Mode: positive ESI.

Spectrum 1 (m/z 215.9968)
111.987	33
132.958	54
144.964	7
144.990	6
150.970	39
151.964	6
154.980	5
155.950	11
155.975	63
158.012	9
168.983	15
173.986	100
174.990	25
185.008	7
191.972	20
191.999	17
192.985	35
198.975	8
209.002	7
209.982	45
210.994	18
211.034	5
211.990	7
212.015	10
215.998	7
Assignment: Likely inorganic or metal-containing ion. Elutes at 22 s.

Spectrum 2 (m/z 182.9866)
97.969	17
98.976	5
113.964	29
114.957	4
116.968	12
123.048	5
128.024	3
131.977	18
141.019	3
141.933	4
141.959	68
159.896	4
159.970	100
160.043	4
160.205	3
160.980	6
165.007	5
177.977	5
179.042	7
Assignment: Likely inorganic or metal-containing ion. Elutes at 22 s.

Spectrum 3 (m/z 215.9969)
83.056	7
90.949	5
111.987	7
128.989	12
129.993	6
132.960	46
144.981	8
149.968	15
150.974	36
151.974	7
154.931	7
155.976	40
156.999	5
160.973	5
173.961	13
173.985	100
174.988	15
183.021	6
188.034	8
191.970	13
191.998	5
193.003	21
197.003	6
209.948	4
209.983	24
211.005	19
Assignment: Likely inorganic or metal-containing ion. Elutes at 23 s.

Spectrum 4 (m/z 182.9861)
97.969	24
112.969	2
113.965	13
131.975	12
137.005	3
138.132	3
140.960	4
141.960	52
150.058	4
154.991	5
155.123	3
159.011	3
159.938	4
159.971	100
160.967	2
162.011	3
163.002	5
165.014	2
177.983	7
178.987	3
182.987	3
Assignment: Likely inorganic or metal-containing ion. Elutes at 24 s.

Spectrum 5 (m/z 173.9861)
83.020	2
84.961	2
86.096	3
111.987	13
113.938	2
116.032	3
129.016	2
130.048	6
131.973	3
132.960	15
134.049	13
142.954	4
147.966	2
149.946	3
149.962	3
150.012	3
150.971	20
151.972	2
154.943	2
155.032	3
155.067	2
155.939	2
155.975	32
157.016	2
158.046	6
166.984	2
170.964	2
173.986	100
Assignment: Tentative composition C5H4NO4S+. Elutes at 25 s.

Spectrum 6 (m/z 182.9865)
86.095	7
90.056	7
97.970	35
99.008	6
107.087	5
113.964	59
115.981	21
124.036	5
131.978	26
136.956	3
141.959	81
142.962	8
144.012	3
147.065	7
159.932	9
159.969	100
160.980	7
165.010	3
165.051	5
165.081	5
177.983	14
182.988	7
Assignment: Likely inorganic or metal-containing ion. Elutes at 25 s.

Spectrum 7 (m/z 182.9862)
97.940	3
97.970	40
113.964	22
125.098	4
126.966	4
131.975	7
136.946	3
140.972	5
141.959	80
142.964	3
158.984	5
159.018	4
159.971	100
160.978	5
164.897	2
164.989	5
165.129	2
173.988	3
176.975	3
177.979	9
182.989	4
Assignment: Likely inorganic or metal-containing ion. Elutes at 26 s.

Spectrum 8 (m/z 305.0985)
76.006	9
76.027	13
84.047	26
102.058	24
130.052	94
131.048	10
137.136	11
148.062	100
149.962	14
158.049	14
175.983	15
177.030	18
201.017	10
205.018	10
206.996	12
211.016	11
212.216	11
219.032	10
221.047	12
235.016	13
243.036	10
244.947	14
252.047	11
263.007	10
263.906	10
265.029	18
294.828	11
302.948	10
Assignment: Composition C11H17N2O8+; not identified further. Elutes at 36 s.

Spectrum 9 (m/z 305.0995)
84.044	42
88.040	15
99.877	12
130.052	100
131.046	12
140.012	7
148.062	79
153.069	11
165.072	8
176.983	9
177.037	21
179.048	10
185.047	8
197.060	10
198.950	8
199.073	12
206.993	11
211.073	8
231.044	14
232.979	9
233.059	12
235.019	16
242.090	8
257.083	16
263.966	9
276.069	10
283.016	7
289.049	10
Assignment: Tentative composition C11H17N2O8+. Class: Carboxylic acids and derivatives. Elutes at 37 s.
Peaks:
276.069 C10H14NO8+ (loss of CH3N)
235.019 C6H7N2O8+ (loss of C5H10)
131.046 C4H7N2O3+
88.040 C3H6NO2+
84.044 C4H6NO+
Candidates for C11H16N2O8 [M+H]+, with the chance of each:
CC(=O)NC(CC(=O)NC(CCC(=O)O)C(=O)O)C(=O)O (0.20)
none of these (0.80)

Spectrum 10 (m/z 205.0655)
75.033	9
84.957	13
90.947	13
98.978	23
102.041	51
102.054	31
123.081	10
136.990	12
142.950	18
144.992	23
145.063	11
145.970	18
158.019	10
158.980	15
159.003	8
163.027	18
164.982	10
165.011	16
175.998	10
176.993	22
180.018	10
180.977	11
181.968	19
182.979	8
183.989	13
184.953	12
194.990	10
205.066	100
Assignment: No confident formula. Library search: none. Elutes at 38 s.

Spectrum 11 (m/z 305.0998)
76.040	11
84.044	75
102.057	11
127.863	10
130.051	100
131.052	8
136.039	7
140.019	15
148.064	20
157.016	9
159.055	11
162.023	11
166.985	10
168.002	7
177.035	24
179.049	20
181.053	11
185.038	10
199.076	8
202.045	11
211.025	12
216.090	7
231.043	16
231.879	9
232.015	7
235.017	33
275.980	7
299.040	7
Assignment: Ion C11H17N2O8+, likely [M+H]+ of C11H16N2O8; structure open. Elutes at 39 s.
Peaks:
211.025 C9H7O6+ (loss of C2H10N2O2)
159.055 C9H7N2O+
140.019 C2H6NO6+
136.039 C7H6NO2+
84.044 C4H6NO+
76.040 C2H6NO2+
Candidates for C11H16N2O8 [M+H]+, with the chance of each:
spaglumic acid, CC(=O)NC(CC(=O)O)C(=O)NC(CCC(=O)O)C(=O)O (0.13)
CC(=O)NC(CC(=O)NC(CCC(=O)O)C(=O)O)C(=O)O (0.08)
none of these (0.79)

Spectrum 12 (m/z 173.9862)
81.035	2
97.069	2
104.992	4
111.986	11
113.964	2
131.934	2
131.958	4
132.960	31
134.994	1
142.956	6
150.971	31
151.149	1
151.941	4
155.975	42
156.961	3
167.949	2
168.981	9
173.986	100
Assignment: Likely inorganic or metal-containing ion. Elutes at 46 s.

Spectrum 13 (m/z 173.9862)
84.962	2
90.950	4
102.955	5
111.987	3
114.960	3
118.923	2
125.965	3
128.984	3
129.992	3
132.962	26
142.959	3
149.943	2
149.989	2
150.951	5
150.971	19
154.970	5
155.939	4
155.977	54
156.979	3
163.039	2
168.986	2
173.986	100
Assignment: Likely inorganic or metal-containing ion. Elutes at 47 s.

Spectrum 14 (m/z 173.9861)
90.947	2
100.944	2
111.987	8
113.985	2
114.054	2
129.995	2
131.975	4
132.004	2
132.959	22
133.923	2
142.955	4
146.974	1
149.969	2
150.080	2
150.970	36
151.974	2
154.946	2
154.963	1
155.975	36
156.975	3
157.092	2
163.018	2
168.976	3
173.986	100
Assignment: Likely inorganic or metal-containing ion. Elutes at 47 s.

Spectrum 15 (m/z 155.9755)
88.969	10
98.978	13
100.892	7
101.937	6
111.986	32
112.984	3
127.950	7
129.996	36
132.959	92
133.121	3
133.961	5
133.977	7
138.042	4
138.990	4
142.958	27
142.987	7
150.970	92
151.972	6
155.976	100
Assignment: Likely inorganic or metal-containing ion. Elutes at 48 s.

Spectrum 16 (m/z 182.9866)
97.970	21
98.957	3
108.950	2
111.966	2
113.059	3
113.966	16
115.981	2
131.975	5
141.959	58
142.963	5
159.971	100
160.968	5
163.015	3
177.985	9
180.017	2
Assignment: Likely inorganic or metal-containing ion. Elutes at 48 s.

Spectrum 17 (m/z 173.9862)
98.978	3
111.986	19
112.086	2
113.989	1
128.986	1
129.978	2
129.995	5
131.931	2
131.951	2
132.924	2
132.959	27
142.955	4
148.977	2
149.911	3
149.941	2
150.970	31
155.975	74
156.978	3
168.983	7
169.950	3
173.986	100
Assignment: Likely inorganic or metal-containing ion. Elutes at 49 s.

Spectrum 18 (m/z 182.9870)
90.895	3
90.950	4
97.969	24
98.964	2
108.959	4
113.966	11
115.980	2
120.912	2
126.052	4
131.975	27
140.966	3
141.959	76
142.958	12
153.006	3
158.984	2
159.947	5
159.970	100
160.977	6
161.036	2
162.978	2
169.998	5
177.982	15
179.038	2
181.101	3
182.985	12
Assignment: Likely inorganic or metal-containing ion. Elutes at 50 s.

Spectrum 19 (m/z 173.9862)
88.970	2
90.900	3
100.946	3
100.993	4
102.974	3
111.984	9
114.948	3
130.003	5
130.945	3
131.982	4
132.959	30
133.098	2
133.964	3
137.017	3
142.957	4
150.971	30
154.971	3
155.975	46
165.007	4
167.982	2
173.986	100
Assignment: Likely inorganic or metal-containing ion. Elutes at 50 s.

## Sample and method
MS platform: maXis
Sample metadata: run type: pooled QC
Study: CalTech murine model autism study
